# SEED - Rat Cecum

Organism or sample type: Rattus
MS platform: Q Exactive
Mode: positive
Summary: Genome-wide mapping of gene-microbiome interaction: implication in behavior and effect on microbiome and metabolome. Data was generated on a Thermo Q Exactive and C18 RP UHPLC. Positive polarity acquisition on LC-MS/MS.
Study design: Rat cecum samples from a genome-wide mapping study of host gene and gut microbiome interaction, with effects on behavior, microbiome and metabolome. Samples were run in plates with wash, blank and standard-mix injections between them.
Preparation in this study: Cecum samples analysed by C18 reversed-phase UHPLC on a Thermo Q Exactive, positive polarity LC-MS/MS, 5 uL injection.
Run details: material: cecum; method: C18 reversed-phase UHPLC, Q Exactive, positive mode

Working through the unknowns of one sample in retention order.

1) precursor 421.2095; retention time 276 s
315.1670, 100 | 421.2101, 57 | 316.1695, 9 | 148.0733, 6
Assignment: Ion C23H30N2NaO4+, likely [M+Na]+ of C23H30N2O4; structure open. Estimated probability 0.75.
Peak formulas, by exact mass: m/z 421.2101 precursor; m/z 315.1670 C16H24N2NaO3+ (C7H6O lost); m/z 148.0733 C7H11NNaO+

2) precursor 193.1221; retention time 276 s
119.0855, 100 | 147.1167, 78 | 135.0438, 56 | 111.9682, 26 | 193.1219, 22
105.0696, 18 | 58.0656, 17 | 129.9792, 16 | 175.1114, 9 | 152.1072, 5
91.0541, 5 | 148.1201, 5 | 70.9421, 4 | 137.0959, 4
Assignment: Ion C12H17O2+, likely [M+H]+ of C12H16O2; structure open. Estimated probability 0.88.
Peak formulas, by exact mass: m/z 193.1219 precursor; m/z 175.1114 C12H15O+ (H2O lost); m/z 147.1167 C11H15+ (CH2O2 lost); m/z 137.0959 C9H13O+ (C3H4O lost); m/z 135.0438 C8H7O2+ (C4H10 lost); m/z 119.0855 C9H11+ (C3H6O2 lost); m/z 105.0696 C8H9+ (C4H8O2 lost); m/z 91.0541 C7H7+ (C5H10O2 lost)

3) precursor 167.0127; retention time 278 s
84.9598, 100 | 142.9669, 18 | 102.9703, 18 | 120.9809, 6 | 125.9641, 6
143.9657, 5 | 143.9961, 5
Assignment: Reads as inorganic or metal-containing ion. Estimated probability 0.80.

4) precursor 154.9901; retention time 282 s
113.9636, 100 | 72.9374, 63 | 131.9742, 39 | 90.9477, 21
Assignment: Reads as inorganic or metal-containing ion. Estimated probability 0.80.

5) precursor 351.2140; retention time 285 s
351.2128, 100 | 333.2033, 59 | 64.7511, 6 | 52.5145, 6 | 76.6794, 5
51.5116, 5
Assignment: Ion formula probably C18H32NaO5+. A better scan would help confirm this. Estimated probability 0.70.
Peak formulas, by exact mass: m/z 351.2128 precursor; m/z 333.2033 C18H30NaO4+ (H2O lost)

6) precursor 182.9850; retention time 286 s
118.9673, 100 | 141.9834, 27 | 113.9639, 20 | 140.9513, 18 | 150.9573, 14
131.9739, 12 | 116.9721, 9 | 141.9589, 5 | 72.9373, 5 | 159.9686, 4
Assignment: Reads as inorganic or metal-containing ion. Estimated probability 0.80.

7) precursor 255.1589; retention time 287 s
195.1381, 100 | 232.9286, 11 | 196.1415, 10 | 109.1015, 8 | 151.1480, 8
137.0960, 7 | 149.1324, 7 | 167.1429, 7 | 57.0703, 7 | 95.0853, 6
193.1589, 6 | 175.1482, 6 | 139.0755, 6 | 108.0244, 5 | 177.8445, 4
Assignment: Ion C14H23O4+, likely [M+H]+ of C14H22O4; structure open. Estimated probability 0.88.
Peak formulas, by exact mass: m/z 195.1381 C12H19O2+ (C2H4O2 lost); m/z 193.1589 C13H21O+ (CH2O3 lost); m/z 175.1482 C13H19+ (CH4O4 lost); m/z 167.1429 C11H19O+ (C3H4O3 lost); m/z 151.1480 C11H19+ (C3H4O4 lost); m/z 149.1324 C11H17+ (C3H6O4 lost); m/z 139.0755 C8H11O2+ (C6H12O2 lost); m/z 137.0960 C9H13O+ (C5H10O3 lost); m/z 109.1015 C8H13+ (C6H10O4 lost); m/z 95.0853 C7H11+ (C7H12O4 lost); m/z 57.0703 C4H9+ (C10H14O4 lost)

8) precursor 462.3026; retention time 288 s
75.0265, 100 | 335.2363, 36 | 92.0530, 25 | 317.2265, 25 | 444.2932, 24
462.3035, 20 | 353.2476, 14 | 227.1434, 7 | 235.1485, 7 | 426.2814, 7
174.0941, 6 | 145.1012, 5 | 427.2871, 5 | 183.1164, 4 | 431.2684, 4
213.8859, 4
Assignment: [M+H-H2O]+ of C27H45NO4S; best candidate, uncertain: CSCCNC(=O)CCC(C)C1CCC2C3C(=O)CC4CC(O)CCC4(C)C3CC(O)C12C. Estimated probability 0.57.
Peak formulas, by exact mass: m/z 462.3035 precursor; m/z 444.2932 C27H42NO2S+ (H2O lost); m/z 426.2814 C27H40NOS+ (2 H2O lost); m/z 353.2476 C24H33O2+ (C3H11NOS lost); m/z 335.2363 C24H31O+ (C3H13NO2S lost); m/z 317.2265 C24H29+ (C3H15NO3S lost); m/z 235.1485 C18H19+; m/z 227.1434 C16H19O+; m/z 183.1164 C14H15+; m/z 174.0941 C8H16NOS+; m/z 145.1012 C11H13+; m/z 92.0530 C3H10NS+; m/z 75.0265 C3H7S+
Ranked candidates for C27H45NO4S [M+H-H2O]+: CSCCNC(=O)CCC(C)C1CCC2C3C(=O)CC4CC(O)CCC4(C)C3CC(O)C12C (0.57); something else (0.43)

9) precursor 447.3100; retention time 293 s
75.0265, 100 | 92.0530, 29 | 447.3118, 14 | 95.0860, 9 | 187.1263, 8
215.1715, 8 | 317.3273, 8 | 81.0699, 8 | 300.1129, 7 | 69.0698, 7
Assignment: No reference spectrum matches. No formula scored well. Fragments with one fitting formula: 95.0860 C7H11+, 81.0699 C6H9+, 69.0698 C5H9+.

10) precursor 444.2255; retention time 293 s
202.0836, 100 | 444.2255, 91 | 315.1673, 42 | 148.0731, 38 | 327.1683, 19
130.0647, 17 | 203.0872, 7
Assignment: Ion formula probably C25H31N3NaO3+. Estimated probability 0.89.
Peak formulas, by exact mass: m/z 444.2255 precursor; m/z 327.1683 C17H24N2NaO3+ (C8H7N lost); m/z 315.1673 C16H24N2NaO3+ (C9H7N lost); m/z 202.0836 C10H13NNaO2+; m/z 148.0731 C7H11NNaO+; m/z 130.0647 C9H8N+

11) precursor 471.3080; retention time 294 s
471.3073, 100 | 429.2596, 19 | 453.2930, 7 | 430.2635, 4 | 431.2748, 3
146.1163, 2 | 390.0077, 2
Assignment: Ion formula probably C27H44NaO5+. A better scan would help confirm this. Estimated probability 0.87.
Peak formulas, by exact mass: m/z 471.3073 precursor; m/z 429.2596 C24H38NaO5+ (C3H6 lost)

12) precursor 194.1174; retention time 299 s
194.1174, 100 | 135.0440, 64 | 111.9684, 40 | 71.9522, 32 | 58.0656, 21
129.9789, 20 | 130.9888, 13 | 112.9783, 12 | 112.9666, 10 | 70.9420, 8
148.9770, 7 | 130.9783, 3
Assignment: Ion C11H16NO2+, likely [M]+ of C11H16NO2; structure open.

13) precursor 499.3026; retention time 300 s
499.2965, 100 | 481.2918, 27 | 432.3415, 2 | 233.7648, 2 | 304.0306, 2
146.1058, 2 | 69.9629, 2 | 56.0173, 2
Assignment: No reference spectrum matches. Candidate ion formulas, none certain: C28H44NaO6+ 0.45; C25H43N2O8+ 0.13. Precursor loses H2O to 481.2918.

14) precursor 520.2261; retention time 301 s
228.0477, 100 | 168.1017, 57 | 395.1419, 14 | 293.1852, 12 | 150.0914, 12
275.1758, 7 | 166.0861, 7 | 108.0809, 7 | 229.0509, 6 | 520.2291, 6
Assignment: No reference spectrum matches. Candidate ion formulas, none certain: C29H34N3O4S+ 0.46. Fragments with one fitting formula: 150.0914 C9H12NO+, 108.0809 C7H10N+.

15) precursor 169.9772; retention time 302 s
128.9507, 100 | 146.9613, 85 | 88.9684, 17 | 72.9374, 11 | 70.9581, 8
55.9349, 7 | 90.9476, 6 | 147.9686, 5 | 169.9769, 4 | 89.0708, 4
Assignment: Reads as inorganic or metal-containing ion. Estimated probability 0.80.

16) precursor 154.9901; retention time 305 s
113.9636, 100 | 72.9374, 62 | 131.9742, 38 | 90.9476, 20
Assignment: Reads as inorganic or metal-containing ion. Estimated probability 0.80.
